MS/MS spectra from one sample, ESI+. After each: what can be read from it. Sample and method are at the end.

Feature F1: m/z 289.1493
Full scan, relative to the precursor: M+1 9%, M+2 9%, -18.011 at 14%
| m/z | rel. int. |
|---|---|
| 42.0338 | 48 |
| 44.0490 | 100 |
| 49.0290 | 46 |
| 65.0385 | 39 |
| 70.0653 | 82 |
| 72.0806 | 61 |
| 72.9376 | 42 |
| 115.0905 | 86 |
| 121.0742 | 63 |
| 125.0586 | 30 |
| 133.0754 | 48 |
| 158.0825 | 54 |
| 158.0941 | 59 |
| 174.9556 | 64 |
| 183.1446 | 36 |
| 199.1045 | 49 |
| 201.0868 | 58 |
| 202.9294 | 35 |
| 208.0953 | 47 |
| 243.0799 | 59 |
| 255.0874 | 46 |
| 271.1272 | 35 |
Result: Low-mass fragments fit 133.0754 C8H9N2+, 72.0806 C4H10N+, 70.0653 C4H8N+, 65.0385 C5H5+, 44.0490 C2H6N+, 42.0338 C2H4N+. Retention time: 226 s. CE 20.

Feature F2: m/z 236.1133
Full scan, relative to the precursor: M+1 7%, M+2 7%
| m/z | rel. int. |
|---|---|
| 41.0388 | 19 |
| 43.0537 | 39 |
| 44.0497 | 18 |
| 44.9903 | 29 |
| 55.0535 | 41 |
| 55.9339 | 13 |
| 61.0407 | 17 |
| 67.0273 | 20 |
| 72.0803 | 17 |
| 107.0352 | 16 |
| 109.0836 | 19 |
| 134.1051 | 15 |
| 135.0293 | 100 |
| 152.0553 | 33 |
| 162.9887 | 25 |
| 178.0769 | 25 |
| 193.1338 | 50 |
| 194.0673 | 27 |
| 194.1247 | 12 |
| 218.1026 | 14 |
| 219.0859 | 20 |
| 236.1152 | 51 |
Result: Losses from the precursor: NH3 to 219.0859, H2O to 218.1026, C3H6 to 194.0673. Low-mass fragments fit 135.0293 C5H3N4O+, 107.0352 C4H3N4+, 72.0803 C4H10N+, 55.0535 C4H7+, 44.0497 C2H6N+, 43.0537 C3H7+, 41.0388 C3H5+. Retention time: 226 s. CE 20.

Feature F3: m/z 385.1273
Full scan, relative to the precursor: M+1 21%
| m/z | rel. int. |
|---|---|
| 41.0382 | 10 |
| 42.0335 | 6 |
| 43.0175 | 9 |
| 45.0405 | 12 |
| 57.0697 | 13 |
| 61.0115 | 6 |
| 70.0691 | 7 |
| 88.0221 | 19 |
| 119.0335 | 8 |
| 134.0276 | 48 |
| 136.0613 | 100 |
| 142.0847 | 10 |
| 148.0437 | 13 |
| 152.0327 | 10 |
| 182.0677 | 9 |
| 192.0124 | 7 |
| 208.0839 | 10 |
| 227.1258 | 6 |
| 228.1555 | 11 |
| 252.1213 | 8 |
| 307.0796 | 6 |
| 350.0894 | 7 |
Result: [M+H]+ of C14H20N6O5S; best candidate, uncertain: S-adenosylhomocysteine, Nc1ncnc2c1ncn2C1OC(CSCCC(N)C(=O)O)C(O)C1O. Class: 5'-deoxyribonucleosides. Retention time: 227 s. CE 20.
Annotated peaks: 41.0382 C3H5+; 42.0335 C2H4N+; 43.0175 C2H3O+; 57.0697 C4H9+; 88.0221 C3H6NS+; 119.0335 C4H7O4+; 136.0613 C5H6N5+; 152.0327 C7H6NO3+; 307.0796 C8H15N6O5S+ (loss of C6H6); 350.0894 C14H16N5O4S+ (loss of H2O + NH3)
Candidates for C14H20N6O5S [M+H]+, with the chance of each: S-adenosylhomocysteine, Nc1ncnc2c1ncn2C1OC(CSCCC(N)C(=O)O)C(O)C1O 62%; other 38%

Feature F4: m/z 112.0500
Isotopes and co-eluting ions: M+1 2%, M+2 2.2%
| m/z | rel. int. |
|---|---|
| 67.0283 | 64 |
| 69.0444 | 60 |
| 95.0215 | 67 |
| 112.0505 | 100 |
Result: Ion C4H6N3O+, likely [M+H]+ of C4H5N3O; structure open. Retention time: 227 s. CE 20.
Annotated peaks: 67.0283 C3H3N2+ (loss of CH3NO); 69.0444 C3H5N2+ (loss of HNCO); 112.0505 precursor
Candidates for C4H5N3O [M+H]+, with the chance of each: Cytosine, N=c1ccnc(O)[nH]1 16%; other 84%

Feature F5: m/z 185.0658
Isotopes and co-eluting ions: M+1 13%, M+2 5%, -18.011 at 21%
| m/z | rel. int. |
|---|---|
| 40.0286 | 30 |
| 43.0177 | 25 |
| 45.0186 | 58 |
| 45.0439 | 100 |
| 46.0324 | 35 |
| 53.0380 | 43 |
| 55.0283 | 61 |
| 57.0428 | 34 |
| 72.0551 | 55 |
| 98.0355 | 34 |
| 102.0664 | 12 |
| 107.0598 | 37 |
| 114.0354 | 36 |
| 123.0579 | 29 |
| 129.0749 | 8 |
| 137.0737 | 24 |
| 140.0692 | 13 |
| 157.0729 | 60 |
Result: Ion formula probably C6H9N4O3+. Retention time: 227 s. CE 20.
Annotated peaks: 43.0177 C2H3O+; 53.0380 C4H5+; 55.0283 C2H3N2+; 102.0664 C3H8N3O+ (loss of C3HNO2); 140.0692 C5H8N4O+•
Candidates for C6H8N4O3 [M+H]+, with the chance of each: 6-amino-1,3-dimethyl-5-nitrosopyrimidine-2,4-dione, Cn1c(N)c(N=O)c(=O)n(C)c1=O 10%; other 90%

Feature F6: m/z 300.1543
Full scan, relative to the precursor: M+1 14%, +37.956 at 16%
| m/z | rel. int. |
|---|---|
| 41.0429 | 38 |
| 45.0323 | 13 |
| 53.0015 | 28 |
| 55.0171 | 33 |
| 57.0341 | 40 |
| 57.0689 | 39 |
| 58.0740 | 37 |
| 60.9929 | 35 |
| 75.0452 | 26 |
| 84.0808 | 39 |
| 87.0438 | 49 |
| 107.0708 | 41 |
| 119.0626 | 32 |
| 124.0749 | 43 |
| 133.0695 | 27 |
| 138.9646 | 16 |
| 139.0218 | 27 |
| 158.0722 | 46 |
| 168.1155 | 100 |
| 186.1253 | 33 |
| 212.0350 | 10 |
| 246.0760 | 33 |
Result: Ion C13H22N3O5+, likely [M+H]+ of C13H21N3O5; structure open. This scan alone may not settle the call. Retention time: 227 s. CE 20.
Annotated peaks: 53.0015 C3HO+; 55.0171 C3H3O+; 57.0341 C3H5O+; 57.0689 C4H9+; 84.0808 C5H10N+; 87.0438 C4H7O2+; 107.0708 C4H11O3+; 124.0749 C7H10NO+; 158.0722 C11H10O+•
Candidates for C13H21N3O5 [M+H]+, with the chance of each: CCC(=O)NCCc1cn(C2OC(CO)C(O)C2O)cn1 30%; other 70%

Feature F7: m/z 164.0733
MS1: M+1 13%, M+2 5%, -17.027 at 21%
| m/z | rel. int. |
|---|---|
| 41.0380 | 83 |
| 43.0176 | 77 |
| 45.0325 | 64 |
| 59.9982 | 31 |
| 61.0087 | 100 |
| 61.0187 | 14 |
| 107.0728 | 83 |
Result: Ion formula probably C6H14NO2S+. This scan alone may not settle the call. Retention time: 227 s. CE 20.

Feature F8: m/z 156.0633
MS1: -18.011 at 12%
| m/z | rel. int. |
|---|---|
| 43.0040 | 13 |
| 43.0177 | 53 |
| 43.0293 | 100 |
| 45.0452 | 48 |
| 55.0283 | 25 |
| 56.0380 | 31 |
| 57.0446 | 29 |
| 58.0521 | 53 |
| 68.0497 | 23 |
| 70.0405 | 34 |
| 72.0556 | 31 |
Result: Low-mass fragments fit 43.0177 C2H3O+. Retention time: 227 s. CE 20.

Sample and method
Organism or sample type: Homo sapiens
Acquired on: Bruker TIMS tof MS
Material: urine
Extract: FASP residue (concentrate)
Sample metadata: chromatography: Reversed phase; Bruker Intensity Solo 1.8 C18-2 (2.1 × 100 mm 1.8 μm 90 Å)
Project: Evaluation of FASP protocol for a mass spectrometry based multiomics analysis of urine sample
